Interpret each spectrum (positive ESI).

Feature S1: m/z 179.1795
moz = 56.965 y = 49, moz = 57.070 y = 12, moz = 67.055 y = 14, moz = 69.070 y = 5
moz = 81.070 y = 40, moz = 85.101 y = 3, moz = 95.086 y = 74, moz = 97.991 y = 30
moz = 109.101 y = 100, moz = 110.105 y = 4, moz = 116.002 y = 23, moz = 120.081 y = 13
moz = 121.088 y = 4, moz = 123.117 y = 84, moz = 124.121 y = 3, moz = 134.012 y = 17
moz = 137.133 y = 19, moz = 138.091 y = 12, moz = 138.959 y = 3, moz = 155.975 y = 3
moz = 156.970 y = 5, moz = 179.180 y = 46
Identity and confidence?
Precursor loses C3H6 to 137.133, C4H8 to 123.117. Ranked ion formulas (unconfirmed): C13H23+ (57% of fragment height). Under C13H23+: main product ions: 137.133 C10H17+, 123.117 C9H15+, 109.101 C8H13+, 95.086 C7H11+, 81.070 C6H9+, 69.070 C5H9+, 67.055 C5H7+, 57.070 C4H9+. Retention 249 s.

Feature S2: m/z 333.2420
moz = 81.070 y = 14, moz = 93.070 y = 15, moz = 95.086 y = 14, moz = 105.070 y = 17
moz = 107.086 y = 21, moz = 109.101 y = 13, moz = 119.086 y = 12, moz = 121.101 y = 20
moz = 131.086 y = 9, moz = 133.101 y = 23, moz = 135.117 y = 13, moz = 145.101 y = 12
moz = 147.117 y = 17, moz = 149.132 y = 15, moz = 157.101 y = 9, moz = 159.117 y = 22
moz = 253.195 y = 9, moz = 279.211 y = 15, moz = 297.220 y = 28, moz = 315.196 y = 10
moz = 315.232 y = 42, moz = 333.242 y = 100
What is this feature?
Likely formula C21H32O3 ([M+H]+, ion C21H33O3+). Likely class: Steroids and steroid derivatives. Retention 237 s.
Annotated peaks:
- 333.242 = C21H33O3+ precursor
- 315.232 = C21H31O2+ loss of H2O
- 279.211 = C21H27+ loss of 3 H2O
- 253.195 = C19H25+ loss of C2H8O3
- 159.117 = C12H15+
- 157.101 = C12H13+
- 149.132 = C11H17+
- 147.117 = C11H15+
- 145.101 = C11H13+
- 135.117 = C10H15+
- 133.101 = C10H13+
- 131.086 = C10H11+
- 121.101 = C9H13+
- 119.086 = C9H11+
- 109.101 = C8H13+
- 107.086 = C8H11+
- 105.070 = C8H9+
- 95.086 = C7H11+
- 93.070 = C7H9+
- 81.070 = C6H9+
Ranked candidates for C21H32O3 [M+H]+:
- Alfaxalone, CC(=O)C1CCC2C3CCC4CC(O)CCC4(C)C3C(=O)CC12C 30%
- CC(=O)C1=CCC2C3CCC4CC(O)C(O)CC4(C)C3CCC12C 13%
- 21-Hydroxypregnenolone, CC12CCC(O)CC1=CCC1C2CCC2(C)C(C(=O)CO)CCC12 12%
- CC(=O)C1CCC2C3CC(O)=C4CC(O)CCC4(C)C3CCC12C 8%
- not listed 37%

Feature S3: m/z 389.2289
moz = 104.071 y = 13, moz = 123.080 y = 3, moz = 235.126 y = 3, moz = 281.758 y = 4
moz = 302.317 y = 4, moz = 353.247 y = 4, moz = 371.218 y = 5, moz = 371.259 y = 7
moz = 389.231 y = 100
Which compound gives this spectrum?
Ion formula probably C21H34NaO5+. This scan alone may not settle the call. Retention 218 s.

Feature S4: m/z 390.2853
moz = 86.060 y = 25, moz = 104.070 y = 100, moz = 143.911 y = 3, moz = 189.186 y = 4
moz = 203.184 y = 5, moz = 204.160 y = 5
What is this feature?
By mass alone: 104.070 C4H10NO2+, 86.060 C4H8NO+. Ranked ion formulas (unconfirmed): C20H40NO6+ (65% of fragment height). Retention 231 s.

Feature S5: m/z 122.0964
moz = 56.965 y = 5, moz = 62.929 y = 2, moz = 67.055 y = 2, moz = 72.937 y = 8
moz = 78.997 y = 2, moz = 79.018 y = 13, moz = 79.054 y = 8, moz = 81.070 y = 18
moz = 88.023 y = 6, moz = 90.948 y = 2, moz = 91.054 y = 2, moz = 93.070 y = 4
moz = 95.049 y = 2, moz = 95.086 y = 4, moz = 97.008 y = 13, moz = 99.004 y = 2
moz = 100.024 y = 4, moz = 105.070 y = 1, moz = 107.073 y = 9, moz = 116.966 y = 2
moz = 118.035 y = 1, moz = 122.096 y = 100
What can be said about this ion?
The ion is C8H12N+. Retention 246 s.

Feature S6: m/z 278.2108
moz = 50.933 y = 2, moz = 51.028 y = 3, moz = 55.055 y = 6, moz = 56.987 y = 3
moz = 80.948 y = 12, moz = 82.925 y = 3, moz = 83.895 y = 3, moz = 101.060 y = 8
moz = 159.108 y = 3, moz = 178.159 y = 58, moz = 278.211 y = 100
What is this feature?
Ranked ion formulas (unconfirmed): C17H28NO2+ (49% of fragment height). If right, neutral C17H27NO2, [M+H]+. Under C17H28NO2+: assigned ions: 178.159 C12H20N+, 101.060 C5H9O2+, 55.055 C4H7+. Retention 209 s.

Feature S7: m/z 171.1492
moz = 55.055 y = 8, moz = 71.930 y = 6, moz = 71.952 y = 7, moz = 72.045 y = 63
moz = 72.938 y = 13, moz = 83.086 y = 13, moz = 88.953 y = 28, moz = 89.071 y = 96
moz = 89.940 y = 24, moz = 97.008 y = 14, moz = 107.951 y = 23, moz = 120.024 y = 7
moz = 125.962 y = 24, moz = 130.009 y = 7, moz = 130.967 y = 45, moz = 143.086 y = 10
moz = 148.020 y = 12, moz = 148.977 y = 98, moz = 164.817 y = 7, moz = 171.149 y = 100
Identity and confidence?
Ion formula probably C9H19N2O+. Retention 248 s.

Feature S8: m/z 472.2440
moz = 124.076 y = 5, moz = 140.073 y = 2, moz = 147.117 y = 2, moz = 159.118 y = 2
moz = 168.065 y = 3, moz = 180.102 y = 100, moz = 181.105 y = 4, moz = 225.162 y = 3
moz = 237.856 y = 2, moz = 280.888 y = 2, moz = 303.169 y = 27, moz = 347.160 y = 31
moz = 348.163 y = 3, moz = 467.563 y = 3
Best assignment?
By mass alone: 124.076 C7H10NO+. Ranked ion formulas (unconfirmed): C25H34N3O6+ (69% of fragment height). Retention 226 s.

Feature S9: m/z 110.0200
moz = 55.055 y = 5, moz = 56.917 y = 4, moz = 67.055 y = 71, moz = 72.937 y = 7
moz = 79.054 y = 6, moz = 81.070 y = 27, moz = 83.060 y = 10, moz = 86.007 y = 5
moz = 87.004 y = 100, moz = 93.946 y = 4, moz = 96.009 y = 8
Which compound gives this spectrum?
Likely magnesium adduct ion: MgC2H4N3O+. This scan alone may not settle the call. Retention 230 s.

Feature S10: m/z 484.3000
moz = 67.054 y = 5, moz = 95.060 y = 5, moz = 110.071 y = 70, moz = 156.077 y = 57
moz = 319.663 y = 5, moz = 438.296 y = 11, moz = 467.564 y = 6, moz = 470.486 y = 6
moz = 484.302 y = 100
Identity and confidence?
Likely formula C24H41N3O7 ([M+H]+, ion C24H42N3O7+). Likely class: Carboxylic acids and derivatives. Retention 218 s.
Annotated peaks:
- 484.302 = C24H42N3O7+ precursor
- 438.296 = C23H40N3O5+ loss of CH2O2
- 156.077 = C6H10N3O2+
- 110.071 = C5H8N3+
- 95.060 = C5H7N2+
- 67.054 = C5H7+
Ranked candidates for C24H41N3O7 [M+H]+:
- CC(CCCCCCCCCC(=O)NC(Cc1cnc[nH]1)C(=O)O)OC1OC(C)C(O)CC1O (in silico) 11%
- not listed 89%

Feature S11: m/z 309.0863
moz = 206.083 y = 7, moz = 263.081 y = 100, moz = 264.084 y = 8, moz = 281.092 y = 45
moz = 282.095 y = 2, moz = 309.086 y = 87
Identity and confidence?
[M+H]+ of C17H12N2O4, probably Flazin, O=C(O)c1cc2c([nH]c3ccccc32)c(-c2ccc(CO)o2)n1. Retention 228 s.
Annotated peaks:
- 309.086 = C17H13N2O4+ precursor
- 281.092 = C16H13N2O3+ loss of CO
- 263.081 = C16H11N2O2+ loss of CH2O2
Ranked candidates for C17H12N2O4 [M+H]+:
- Flazin, O=C(O)c1cc2c([nH]c3ccccc32)c(-c2ccc(CO)o2)n1 75%
- not listed 25%

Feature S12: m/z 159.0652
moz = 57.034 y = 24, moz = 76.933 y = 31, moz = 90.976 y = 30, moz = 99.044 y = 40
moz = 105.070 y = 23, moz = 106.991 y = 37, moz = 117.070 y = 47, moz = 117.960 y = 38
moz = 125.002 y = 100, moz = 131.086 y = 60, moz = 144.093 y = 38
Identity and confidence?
Ion formula probably C7H11O4+. This scan alone may not settle the call. Retention 212 s.

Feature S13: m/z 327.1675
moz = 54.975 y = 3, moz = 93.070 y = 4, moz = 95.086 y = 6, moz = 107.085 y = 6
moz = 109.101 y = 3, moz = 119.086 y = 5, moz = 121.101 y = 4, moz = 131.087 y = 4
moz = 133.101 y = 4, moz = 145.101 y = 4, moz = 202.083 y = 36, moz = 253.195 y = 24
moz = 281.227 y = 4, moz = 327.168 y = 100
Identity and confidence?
Likely formula C17H24N2O3 ([M+Na]+, ion C17H24N2NaO3+). This scan alone may not settle the call. Retention 236 s.
Annotated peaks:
- 327.168 = C17H24N2NaO3+ precursor
- 202.083 = C10H13NNaO2+
- 145.101 = C11H13+
- 133.101 = C10H13+
- 131.087 = C10H11+
- 121.101 = C9H13+
- 119.086 = C9H11+
- 109.101 = C8H13+
- 107.085 = C8H11+
- 95.086 = C7H11+
- 93.070 = C7H9+

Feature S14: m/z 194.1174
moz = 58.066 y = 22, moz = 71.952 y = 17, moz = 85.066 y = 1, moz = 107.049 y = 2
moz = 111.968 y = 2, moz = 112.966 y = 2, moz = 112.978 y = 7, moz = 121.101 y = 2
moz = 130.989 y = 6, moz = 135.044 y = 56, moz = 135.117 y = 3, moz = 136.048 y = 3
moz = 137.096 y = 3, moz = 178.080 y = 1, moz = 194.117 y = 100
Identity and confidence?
Likely formula C11H16NO2 ([M]+, ion C11H16NO2+). Retention 233 s.
Annotated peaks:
- 194.117 = C11H16NO2+ precursor
- 137.096 = C9H13O+ loss of C2H3NO
- 135.117 = C10H15+ loss of CHNO2
- 135.044 = C8H7O2+ loss of C3H9N
- 58.066 = C3H8N+
Ranked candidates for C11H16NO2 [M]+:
- (4-carboxyphenyl)methyl-trimethylazanium, C[N+](C)(C)Cc1ccc(C(=O)O)cc1 48%
- (3-carboxyphenyl)methyl-trimethylazanium, C[N+](C)(C)Cc1cccc(C(=O)O)c1 3%
- not listed 49%

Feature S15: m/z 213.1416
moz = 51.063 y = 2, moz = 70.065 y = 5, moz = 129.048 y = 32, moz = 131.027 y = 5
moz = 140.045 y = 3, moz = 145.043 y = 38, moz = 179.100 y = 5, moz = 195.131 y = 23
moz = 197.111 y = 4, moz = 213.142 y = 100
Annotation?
Likely inorganic or metal-containing ion. This scan alone may not settle the call. Retention 216 s.

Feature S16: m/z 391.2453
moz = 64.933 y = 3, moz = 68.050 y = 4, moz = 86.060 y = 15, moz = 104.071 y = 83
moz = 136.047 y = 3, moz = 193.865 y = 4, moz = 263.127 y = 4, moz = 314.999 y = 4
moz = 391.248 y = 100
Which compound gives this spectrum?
Ion formula probably C21H36NaO5+. This ion alone may not settle the call. Retention 220 s.

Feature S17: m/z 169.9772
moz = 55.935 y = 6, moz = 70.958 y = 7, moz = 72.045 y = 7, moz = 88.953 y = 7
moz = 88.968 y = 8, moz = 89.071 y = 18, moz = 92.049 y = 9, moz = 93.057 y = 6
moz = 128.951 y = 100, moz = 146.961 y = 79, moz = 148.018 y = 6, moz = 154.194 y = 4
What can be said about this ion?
Likely inorganic or metal-containing ion. Retention 206 s.

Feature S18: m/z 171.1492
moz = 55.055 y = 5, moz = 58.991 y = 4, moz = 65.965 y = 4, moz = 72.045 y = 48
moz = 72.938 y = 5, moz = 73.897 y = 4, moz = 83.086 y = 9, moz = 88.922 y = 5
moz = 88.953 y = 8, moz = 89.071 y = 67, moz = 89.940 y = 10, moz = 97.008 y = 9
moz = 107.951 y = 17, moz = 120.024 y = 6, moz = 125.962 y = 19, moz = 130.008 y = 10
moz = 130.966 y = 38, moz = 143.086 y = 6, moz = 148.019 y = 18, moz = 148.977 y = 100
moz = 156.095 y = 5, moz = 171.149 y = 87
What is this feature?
Ion formula probably C9H19N2O+. Retention 212 s.

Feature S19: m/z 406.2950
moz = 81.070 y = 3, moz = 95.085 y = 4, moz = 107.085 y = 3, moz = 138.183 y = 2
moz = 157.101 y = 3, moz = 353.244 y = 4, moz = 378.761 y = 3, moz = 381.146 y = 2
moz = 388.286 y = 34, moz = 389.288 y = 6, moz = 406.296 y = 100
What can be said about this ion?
Likely formula C24H39NO4 ([M+H]+, ion C24H40NO4+). Retention 232 s.
Annotated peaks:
- 406.296 = C24H40NO4+ precursor
- 388.286 = C24H38NO3+ loss of H2O
- 157.101 = C12H13+
- 107.085 = C8H11+
- 95.085 = C7H11+
- 81.070 = C6H9+
Ranked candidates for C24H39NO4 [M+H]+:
- CC(CCC(=O)O)C1CCC2C3NC(=O)CC4CC(O)CCC4(C)C3CCC12C 14%
- CC(CCC(=O)O)C1CCC2C3C(=NO)CC4CC(O)CCC4(C)C3CCC12C 10%
- CC(CCC(=O)O)C1CCC2C3CCC4CC(O)CCC4(C)C3CC(=O)NC12C 4%
- not listed 72%

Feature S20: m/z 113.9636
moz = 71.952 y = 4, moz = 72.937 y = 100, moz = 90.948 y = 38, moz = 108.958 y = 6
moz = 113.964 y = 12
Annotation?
Likely iron adduct ion: FeC2H4NO+. Retention 218 s.

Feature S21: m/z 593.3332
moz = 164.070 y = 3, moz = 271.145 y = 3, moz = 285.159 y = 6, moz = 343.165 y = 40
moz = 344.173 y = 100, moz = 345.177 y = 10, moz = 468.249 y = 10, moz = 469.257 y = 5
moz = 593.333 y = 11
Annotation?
Likely formula C33H44N4O6 ([M+H]+, ion C33H45N4O6+). Likely class: Tetrapyrroles and derivatives. Retention 231 s.
Annotated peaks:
- 593.333 = C33H45N4O6+ precursor
- 468.249 = C26H34N3O5+
- 344.173 = C19H24N2O4+•
- 343.165 = C19H23N2O4+
- 285.159 = C17H21N2O2+
Ranked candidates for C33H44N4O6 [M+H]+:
- CCC1=C(C)C(Cc2[nH]c(C=C3N=C(CC4NC(=O)C(C)C4CC)C(C)=C3CCC(=O)O)c(CCC(=O)O)c2C)NC1=O (in silico) 16%
- not listed 84%

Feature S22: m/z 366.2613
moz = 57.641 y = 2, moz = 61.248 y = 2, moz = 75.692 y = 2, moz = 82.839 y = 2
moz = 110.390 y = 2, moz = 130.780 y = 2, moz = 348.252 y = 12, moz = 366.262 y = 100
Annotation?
Ion formula probably C19H37NNaO4+. This scan alone may not settle the call. Retention 233 s.

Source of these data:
Source: Rattus
Acquired on: Q Exactive
Preparation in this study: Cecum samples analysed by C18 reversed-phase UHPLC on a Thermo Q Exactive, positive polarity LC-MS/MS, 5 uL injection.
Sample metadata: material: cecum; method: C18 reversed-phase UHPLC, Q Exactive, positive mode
Project: SEED - Rat Cecum
MassIVE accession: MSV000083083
